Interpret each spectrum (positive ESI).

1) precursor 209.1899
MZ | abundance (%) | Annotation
83.050 | 11 | C5H7O+
83.086 | 5 | C6H11+
95.086 | 14 | C7H11+
97.065 | 7 | C6H9O+
107.086 | 6 | C8H11+
109.101 | 8 | C8H13+
111.081 | 22 | C7H11O+
111.117 | 3 | C8H15+
121.101 | 4 | C9H13+
123.080 | 7 | C8H11O+
125.096 | 17 | C8H13O+
135.117 | 10 | C10H15+
139.112 | 5 | C9H15O+
149.132 | 3 | C11H17+
153.127 | 24 | C10H17O+
166.135 | 3 | 
167.143 | 34 | C11H19O+
209.190 | 100 | C14H25O+ (precursor)
Call: The ion is C14H25O+. Estimated probability 1.00. Retention time: 10.4 min.
Chance of each structure for C14H26O2 [M+H-H2O]+: 2,4,7,9-Tetramethyl-5-decyne-4,7-diol, CC(C)CC(C)(O)C#CC(C)(O)CC(C)C, p=30%; other, p=70%

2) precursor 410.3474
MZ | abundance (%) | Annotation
83.086 | 4 | C6H11+
85.102 | 42 | C6H13+
87.045 | 3 | 
89.060 | 100 | 
97.102 | 7 | C7H13+
99.117 | 4 | C7H15+
107.071 | 3 | 
117.091 | 2 | 
133.050 | 7 | C5H9O4+
133.086 | 73 | 
151.097 | 8 | C6H15O4+
155.180 | 2 | 
177.112 | 12 | 
195.123 | 4 | C8H19O5+
239.149 | 40 | C10H23O6+
243.232 | 2 | 
287.258 | 2 | 
393.321 | 40 | C21H45O6+
Call: [M+NH4]+ of C21H44O6; a weak lead is 2-[2-[2-[2-(2-undecoxyethoxy)ethoxy]ethoxy]ethoxy]ethanol, CCCCCCCCCCCOCCOCCOCCOCCOCCO or something close to it. Class: Organooxygen compounds. Estimated probability 0.66. Retention time: 10.4 min.
Chance of each structure for C21H44O6 [M+NH4]+: 2-[2-[2-[2-(2-undecoxyethoxy)ethoxy]ethoxy]ethoxy]ethanol, CCCCCCCCCCCOCCOCCOCCOCCOCCO, p=66%; CC(C)CCCCCCCCOCCOCCOCCOCCOCCO, p=5%; other, p=29%

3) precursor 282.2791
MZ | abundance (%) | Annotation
81.071 | 21 | C6H9+
83.086 | 28 | C6H11+
93.070 | 13 | C7H9+
95.086 | 28 | C7H11+
96.089 | 18 | 
97.102 | 35 | C7H13+
107.086 | 14 | C8H11+
109.102 | 20 | C8H13+
111.117 | 14 | C8H15+
121.101 | 16 | C9H13+
135.117 | 14 | C10H15+
148.120 | 24 | 
204.182 | 15 | 
222.193 | 30 | 
247.242 | 13 | C18H31+
249.186 | 14 | 
250.188 | 100 | 
282.280 | 39 | C18H36NO+ (precursor)
Call: The ion is C18H36NO+. Class: Fatty Acyls. This scan alone may not settle the call. Estimated probability 0.98. Retention time: 10.4 min.

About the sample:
Source given for the study: environmental samples
MS platform: Q Exactive
Preparation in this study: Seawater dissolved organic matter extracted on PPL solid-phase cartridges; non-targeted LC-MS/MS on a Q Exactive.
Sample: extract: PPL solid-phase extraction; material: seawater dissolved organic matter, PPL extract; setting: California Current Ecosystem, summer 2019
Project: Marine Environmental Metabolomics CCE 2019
